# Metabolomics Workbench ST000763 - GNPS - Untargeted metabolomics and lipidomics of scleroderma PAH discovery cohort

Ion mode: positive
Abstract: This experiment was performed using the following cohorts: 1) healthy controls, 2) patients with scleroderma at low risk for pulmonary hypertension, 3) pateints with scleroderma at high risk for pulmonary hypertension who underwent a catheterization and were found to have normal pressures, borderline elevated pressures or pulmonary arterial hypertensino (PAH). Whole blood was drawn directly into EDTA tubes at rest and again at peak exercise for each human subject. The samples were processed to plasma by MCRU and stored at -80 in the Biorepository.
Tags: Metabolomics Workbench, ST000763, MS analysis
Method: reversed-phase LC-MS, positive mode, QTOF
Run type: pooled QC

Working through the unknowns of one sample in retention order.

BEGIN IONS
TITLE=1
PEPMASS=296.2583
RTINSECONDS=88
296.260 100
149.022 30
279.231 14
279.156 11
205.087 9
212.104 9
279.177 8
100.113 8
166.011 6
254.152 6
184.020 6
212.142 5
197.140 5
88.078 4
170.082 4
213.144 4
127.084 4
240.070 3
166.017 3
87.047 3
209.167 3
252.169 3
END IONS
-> Ion formula probably C18H34NO2+.

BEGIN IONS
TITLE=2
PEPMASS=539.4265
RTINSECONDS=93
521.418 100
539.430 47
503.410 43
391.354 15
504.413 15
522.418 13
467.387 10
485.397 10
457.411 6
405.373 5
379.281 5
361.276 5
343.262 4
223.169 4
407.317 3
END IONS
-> Ion formula probably C32H59O6+. This scan alone may not settle the call. Estimated probability 0.72.
Candidates for C32H58O6 [M+H]+, with the chance of each: 13,20-dioxodotriacontanedioic acid, O=C(O)CCCCCCCCCCCC(=O)CCCCCCC(=O)CCCCCCCCCCCC(=O)O, p=0.12; not listed, p=0.88
Fragment ions: 405.373: C27H49O2+; 467.387: C32H51O2+ (H8O4 lost); 503.410: C32H55O4+ (2 H2O lost); 521.418: C32H57O5+ (H2O lost); 539.430: C32H59O6+ precursor

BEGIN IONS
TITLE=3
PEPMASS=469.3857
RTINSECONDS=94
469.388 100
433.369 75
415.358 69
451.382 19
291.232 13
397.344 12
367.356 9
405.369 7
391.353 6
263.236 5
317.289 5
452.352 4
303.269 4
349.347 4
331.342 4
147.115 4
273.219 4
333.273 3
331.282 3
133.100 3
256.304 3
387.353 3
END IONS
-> Ion formula probably C28H53O5+. This scan alone may not settle the call. Estimated probability 0.58.
Fragment ions: 349.347: C24H45O+; 367.356: C24H47O2+; 415.358: C28H47O2+ (3 H2O lost); 433.369: C28H49O3+ (2 H2O lost); 451.382: C28H51O4+ (H2O lost); 469.388: C28H53O5+ precursor

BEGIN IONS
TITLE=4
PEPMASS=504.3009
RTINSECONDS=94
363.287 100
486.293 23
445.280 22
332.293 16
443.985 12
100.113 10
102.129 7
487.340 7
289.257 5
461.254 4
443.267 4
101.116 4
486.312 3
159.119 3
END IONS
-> Losses from the precursor: H2O to 486.293. By mass alone: 102.129 C6H16N+, 100.113 C6H14N+.

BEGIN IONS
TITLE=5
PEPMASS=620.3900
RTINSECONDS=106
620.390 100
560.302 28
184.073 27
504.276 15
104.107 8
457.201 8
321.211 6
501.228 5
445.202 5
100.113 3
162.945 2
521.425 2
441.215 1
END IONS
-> Ion formula probably C31H59NO9P+. Estimated probability 0.89.
Fragment ions: 100.113: C6H14N+; 104.107: C5H14NO+; 184.073: C5H15NO4P+; 321.211: C22H27NO+•; 504.276: C24H43NO8P+; 620.390: C31H59NO9P+ precursor

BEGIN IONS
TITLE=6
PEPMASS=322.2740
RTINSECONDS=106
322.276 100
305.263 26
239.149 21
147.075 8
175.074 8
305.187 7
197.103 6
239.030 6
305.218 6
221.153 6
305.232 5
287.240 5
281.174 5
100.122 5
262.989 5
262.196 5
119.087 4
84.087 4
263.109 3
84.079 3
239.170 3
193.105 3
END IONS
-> Ion formula probably C20H36NO2+.

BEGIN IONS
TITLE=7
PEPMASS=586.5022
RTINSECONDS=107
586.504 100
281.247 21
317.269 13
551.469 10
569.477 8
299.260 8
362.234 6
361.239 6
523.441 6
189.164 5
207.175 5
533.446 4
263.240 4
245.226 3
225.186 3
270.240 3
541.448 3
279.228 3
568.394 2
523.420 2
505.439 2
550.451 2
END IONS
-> Losses from the precursor: NH3 to 569.477, H2O + NH3 to 551.469, C2H7N to 541.448. Ranked ion formulas (unconfirmed): C34H68NO6+ (63% of fragment height). If right, neutral C34H64O6, [M+NH4]+. If C34H68NO6+: main product ions: 569.477 C34H65O6+, 551.469 C34H63O5+, 541.448 C32H61O6+, 317.269 C18H37O4+, 299.260 C18H35O3+, 281.247 C18H33O2+, 245.226 C18H29+, 225.186 C14H25O2+, 207.175 C14H23O+, 189.164 C14H21+.

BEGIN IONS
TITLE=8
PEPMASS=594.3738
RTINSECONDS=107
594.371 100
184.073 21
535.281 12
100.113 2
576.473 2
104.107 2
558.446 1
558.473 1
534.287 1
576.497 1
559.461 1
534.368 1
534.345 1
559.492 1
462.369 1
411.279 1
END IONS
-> By mass alone: 104.107 C5H14NO+, 100.113 C6H14N+.

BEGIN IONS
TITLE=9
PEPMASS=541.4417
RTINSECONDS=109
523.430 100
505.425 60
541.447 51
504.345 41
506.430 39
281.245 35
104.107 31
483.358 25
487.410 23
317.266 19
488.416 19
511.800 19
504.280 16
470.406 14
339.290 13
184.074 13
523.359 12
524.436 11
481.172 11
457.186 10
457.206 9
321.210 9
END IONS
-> Ion formula probably C32H61O6+. This scan alone may not settle the call.

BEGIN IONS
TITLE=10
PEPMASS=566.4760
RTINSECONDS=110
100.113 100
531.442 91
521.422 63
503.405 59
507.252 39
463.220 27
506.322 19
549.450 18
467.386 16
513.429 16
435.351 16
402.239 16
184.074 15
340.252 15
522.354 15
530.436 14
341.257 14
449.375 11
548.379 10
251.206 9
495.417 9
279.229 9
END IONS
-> Ion formula probably C34H64NO5+. Estimated probability 0.54.
Fragment ions: 184.074: C9H12O4+•; 513.429: C34H57O3+ (2 H2O + NH3 lost); 521.422: C32H57O5+ (C2H7N lost); 530.436: C34H58O4+•; 531.442: C34H59O4+ (H2O + NH3 lost); 549.450: C34H61O5+ (NH3 lost)

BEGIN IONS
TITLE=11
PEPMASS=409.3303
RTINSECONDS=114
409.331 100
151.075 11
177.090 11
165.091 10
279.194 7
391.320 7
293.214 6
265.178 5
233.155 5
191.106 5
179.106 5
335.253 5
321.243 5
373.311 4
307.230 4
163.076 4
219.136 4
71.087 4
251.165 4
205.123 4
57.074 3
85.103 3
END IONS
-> Ion formula probably C25H45O4+. This scan alone may not settle the call. Estimated probability 0.78.
Fragment ions: 151.075: C9H11O2+; 163.076: C10H11O2+; 165.091: C10H13O2+; 179.106: C11H15O2+; 191.106: C12H15O2+; 205.123: C13H17O2+; 251.165: C15H23O3+; 279.194: C17H27O3+; 321.243: C20H33O3+ (C5H12O lost); 373.311: C25H41O2+ (2 H2O lost); 391.320: C25H43O3+ (H2O lost); 409.331: C25H45O4+ precursor

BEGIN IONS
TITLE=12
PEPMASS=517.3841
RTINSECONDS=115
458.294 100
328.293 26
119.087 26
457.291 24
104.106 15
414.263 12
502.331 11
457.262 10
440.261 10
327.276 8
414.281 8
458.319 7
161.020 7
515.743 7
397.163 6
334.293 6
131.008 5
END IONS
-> Ion formula probably C30H54NaO5+. This ion alone may not settle the call.

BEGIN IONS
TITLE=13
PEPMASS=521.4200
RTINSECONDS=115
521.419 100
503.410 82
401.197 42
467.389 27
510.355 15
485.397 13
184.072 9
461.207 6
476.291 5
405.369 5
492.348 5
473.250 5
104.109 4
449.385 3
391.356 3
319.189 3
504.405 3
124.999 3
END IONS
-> Likely formula C32H56O5 ([M+H]+, ion C32H57O5+). This scan alone may not settle the call. Estimated probability 0.72.
Candidates for C32H56O5 [M+H]+, with the chance of each: CCCCCCCCOC(=O)CCC(C)C1CCC2C3C(O)CC4CC(O)CCC4(C)C3CC(O)C12C, p=0.27; CC(C)CCCCCOC(=O)CCC(C)C1CCC2C3C(O)CC4CC(O)CCC4(C)C3CC(O)C12C, p=0.04; CCCCCCC(C)OC(=O)CCC(C)C1CCC2C3C(O)CC4CC(O)CCC4(C)C3CC(O)C12C (in silico), p=0.04; not listed, p=0.65
Fragment ions: 391.356: C26H47O2+; 467.389: C32H51O2+ (3 H2O lost); 503.410: C32H55O4+ (H2O lost); 521.419: C32H57O5+ precursor

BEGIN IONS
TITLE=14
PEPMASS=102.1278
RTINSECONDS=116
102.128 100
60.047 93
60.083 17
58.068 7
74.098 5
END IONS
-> Ion formula probably C6H16N+.

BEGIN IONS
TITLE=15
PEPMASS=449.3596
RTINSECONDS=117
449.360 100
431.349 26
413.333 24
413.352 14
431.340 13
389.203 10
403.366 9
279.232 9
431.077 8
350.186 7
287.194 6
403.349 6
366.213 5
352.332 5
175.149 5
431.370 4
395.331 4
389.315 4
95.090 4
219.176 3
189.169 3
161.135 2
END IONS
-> Losses from the precursor: H2O to 431.349, 3 H2O to 395.331.

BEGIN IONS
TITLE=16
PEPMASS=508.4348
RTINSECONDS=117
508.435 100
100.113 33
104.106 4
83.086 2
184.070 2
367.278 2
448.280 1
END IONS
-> By mass alone: 100.113 C6H14N+, 83.086 C6H11+.

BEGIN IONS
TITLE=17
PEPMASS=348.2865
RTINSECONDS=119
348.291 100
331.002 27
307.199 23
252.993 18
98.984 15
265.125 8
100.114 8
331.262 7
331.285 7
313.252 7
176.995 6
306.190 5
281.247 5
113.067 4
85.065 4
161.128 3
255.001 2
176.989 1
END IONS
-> Losses from the precursor: NH3 to 331.262, H2O + NH3 to 313.252.

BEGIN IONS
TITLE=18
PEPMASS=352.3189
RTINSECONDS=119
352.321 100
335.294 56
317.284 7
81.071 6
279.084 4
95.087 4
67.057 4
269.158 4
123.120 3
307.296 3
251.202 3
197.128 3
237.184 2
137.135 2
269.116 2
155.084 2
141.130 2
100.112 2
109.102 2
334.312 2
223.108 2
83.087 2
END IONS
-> The ion is C22H42NO2+. This scan alone may not settle the call. Estimated probability 0.97.
Fragment ions: 251.202: C16H27O2+; 317.284: C22H37O+ (H2O + NH3 lost); 335.294: C22H39O2+ (NH3 lost); 352.321: C22H42NO2+ precursor

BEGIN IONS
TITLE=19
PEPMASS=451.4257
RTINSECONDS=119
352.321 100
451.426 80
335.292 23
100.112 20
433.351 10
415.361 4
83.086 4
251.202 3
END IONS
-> Ranked ion formulas (unconfirmed): C28H55N2O2+ (53% of fragment height). If C28H55N2O2+: main product ions: 352.321 C22H42NO2+, 100.112 C6H14N+, 83.086 C6H11+.

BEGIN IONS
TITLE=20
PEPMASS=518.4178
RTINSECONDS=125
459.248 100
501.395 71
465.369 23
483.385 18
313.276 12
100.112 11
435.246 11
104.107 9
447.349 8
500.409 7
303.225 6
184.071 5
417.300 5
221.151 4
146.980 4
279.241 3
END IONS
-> Losses from the precursor: NH3 to 501.395. By mass alone: 104.107 C5H14NO+, 100.112 C6H14N+.

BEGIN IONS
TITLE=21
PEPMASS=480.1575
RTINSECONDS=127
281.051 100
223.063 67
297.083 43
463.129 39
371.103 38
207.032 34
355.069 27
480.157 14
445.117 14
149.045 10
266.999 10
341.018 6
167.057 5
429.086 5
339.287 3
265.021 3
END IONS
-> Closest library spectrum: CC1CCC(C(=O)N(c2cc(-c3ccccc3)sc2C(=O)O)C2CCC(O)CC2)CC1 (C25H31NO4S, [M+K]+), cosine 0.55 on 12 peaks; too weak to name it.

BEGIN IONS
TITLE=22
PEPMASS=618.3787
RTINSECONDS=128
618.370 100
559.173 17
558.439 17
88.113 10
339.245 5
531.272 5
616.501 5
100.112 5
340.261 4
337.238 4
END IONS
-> By mass alone: 100.112 C6H14N+, 88.113 C5H14N+.
